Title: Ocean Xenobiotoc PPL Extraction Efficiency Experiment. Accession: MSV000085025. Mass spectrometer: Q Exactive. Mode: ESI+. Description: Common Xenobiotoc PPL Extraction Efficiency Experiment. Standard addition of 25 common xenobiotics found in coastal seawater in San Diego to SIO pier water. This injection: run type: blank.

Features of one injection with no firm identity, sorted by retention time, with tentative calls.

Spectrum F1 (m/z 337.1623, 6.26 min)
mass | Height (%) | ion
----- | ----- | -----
337.1629 | 100 | C16H26NaO6+ (precursor)
319.1538 | 4 | C16H24NaO5+ loss of H2O
279.1569 | 12 | C14H24NaO4+ loss of C2H2O2
279.1211 | 19 | C13H20NaO5+ loss of C3H6O
277.1418 | 9 | C14H22NaO4+ loss of C2H4O2
219.0992 | 9 | C11H16NaO3+
183.0627 | 44 | C7H12NaO4+
177.0887 | 45 | C9H14NaO2+
165.0914 | 5 | C10H13O2+
165.0524 | 11 | C7H10NaO3+
125.0211 | 5 | C4H6NaO3+
123.0808 | 9 | 
123.0424 | 8 | C5H8NaO2+
101.0602 | 5 | C5H9O2+
Assignment: Ion C16H26NaO6+, likely [M+Na]+ of C16H26O6; structure open.

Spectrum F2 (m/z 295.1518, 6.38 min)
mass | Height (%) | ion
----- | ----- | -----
295.1520 | 100 | C14H24NaO5+ (precursor)
277.1428 | 4 | C14H22NaO4+ loss of H2O
237.1109 | 5 | C11H18NaO4+ loss of C3H6O
235.1310 | 10 | C12H20NaO3+ loss of C2H4O2
223.0943 | 27 | C10H16NaO4+ loss of C4H8O
221.1156 | 8 | C11H18NaO3+ loss of C3H6O2
193.0837 | 4 | C9H14NaO3+
179.1044 | 53 | C9H16NaO2+
163.0733 | 6 | C8H12NaO2+
149.0239 | 5 | 
123.0806 | 8 | 
123.0420 | 49 | C5H8NaO2+
97.0653 | 4 | C6H9O+
90.9771 | 7 | 
Assignment: Tentative composition C14H24NaO5+. Another ion of the same compound would help confirm this.

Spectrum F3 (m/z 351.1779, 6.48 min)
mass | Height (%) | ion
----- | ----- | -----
333.1461 | 53 | 
293.1361 | 40 | C14H22NaO5+ loss of C3H6O
291.1592 | 100 | C17H23O4+ loss of H5NaO2
277.1409 | 11 | C14H22NaO4+ loss of C3H6O2
247.1308 | 11 | C13H20NaO3+
233.1173 | 10 | C14H17O3+
223.0752 | 21 | 
221.1152 | 12 | C11H18NaO3+
193.0841 | 14 | C9H14NaO3+
181.0840 | 31 | C8H14NaO3+
179.0682 | 25 | C8H12NaO3+
123.0809 | 20 | 
123.0418 | 30 | C5H8NaO2+
90.9772 | 15 | 
Assignment: Tentative composition C17H28NaO6+.

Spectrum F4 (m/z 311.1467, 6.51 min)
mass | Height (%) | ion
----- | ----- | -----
311.1469 | 100 | C14H24NaO6+ (precursor)
251.1639 | 18 | 
237.1104 | 45 | C11H18NaO4+ loss of C3H6O2
135.0806 | 21 | C9H11O+
123.0806 | 70 | 
123.0419 | 49 | C5H8NaO2+
113.0603 | 22 | C6H9O2+
109.1016 | 23 | C8H13+
109.0653 | 19 | C7H9O+
107.0860 | 25 | C8H11+
99.0446 | 23 | C5H7O2+
97.0651 | 33 | C6H9O+
95.0496 | 19 | C6H7O+
93.0705 | 18 | C7H9+
Assignment: Tentative composition C14H24NaO6+. May be an in-source fragment.

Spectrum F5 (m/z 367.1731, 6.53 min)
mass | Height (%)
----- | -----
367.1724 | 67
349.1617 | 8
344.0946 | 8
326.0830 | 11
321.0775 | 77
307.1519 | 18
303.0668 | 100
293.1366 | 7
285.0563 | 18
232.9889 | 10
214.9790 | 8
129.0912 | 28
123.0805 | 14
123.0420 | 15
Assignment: Tentative composition C17H28NaO7+. This spectrum alone may not be enough to confirm it. Much of the strong signal is not assigned to this ion.

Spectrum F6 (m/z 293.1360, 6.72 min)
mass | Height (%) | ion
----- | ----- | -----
293.1378 | 61 | C14H22NaO5+ (precursor)
275.1664 | 6 | 
235.1306 | 45 | C12H20NaO3+ loss of C2H2O2
233.1524 | 5 | 
233.1375 | 5 | 
233.1151 | 100 | C12H18NaO3+ loss of C2H4O2
205.1211 | 7 | C11H18NaO2+ loss of C3H4O3
175.1124 | 6 | C12H15O+
157.1012 | 6 | C12H13+
123.0806 | 15 | 
123.0419 | 6 | C5H8NaO2+
109.0653 | 8 | C7H9O+
101.0602 | 6 | C5H9O2+
93.0705 | 6 | C7H9+
Assignment: Tentative composition C14H22NaO5+.

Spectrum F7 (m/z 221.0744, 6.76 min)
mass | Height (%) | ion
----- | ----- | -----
221.0744 | 100 | C11H13N2OS+ (precursor)
203.1434 | 2 | 
179.1068 | 2 | 
177.0482 | 9 | C9H9N2S+ loss of C2H4O
163.1118 | 7 | 
161.1321 | 2 | 
150.0373 | 3 | C8H8NS+ loss of C3H5NO
145.1010 | 3 | C11H13+ loss of N2OS
123.0807 | 55 | 
121.1015 | 10 | C9H13+ loss of C2N2OS
95.0861 | 3 | C7H11+
93.0705 | 4 | C7H9+
90.9772 | 17 | 
Assignment: [M+H]+ of C11H12N2OS; best candidate, uncertain: 2-(4-Morpholinyl)benzothiazole, c1ccc2sc(N3CCOCC3)nc2c1. This spectrum alone may not be enough to confirm it.
Candidates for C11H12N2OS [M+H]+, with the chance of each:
- 2-(4-Morpholinyl)benzothiazole, c1ccc2sc(N3CCOCC3)nc2c1, p=0.57
- not listed, p=0.43

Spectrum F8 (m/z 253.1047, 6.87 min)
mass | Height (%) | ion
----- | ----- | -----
253.1053 | 31 | C11H18NaO5+ (precursor)
235.1335 | 30 | 
193.1225 | 26 | 
179.0681 | 38 | C8H12NaO3+ loss of C3H6O2
177.0911 | 45 | C11H13O2+ loss of H5NaO3
175.1119 | 57 | 
137.0581 | 58 | C6H10NaO2+
133.1014 | 27 | C10H13+
125.0963 | 27 | C8H13O+
123.0807 | 33 | 
123.0419 | 100 | C5H8NaO2+
121.0628 | 27 | C6H10NaO+
109.1016 | 23 | C8H13+
107.0860 | 26 | C8H11+
Assignment: Tentative composition C11H18NaO5+. May be an in-source fragment.
